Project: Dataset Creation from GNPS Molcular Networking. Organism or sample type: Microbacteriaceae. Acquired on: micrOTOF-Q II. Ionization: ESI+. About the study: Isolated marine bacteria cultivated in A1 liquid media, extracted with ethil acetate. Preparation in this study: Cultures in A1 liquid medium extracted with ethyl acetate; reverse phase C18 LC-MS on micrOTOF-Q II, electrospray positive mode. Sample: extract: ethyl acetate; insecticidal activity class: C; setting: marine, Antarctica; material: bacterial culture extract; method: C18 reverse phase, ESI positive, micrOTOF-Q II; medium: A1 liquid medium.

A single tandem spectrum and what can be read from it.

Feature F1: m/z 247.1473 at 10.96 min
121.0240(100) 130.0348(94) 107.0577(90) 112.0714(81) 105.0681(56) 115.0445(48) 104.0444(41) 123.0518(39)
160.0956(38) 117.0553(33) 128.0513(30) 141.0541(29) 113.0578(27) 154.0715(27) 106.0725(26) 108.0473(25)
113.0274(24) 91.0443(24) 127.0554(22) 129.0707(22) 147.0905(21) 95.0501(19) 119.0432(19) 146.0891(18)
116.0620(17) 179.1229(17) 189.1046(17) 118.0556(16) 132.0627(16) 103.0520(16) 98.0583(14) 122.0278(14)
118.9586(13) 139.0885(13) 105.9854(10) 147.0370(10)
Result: No formula scored well. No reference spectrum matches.
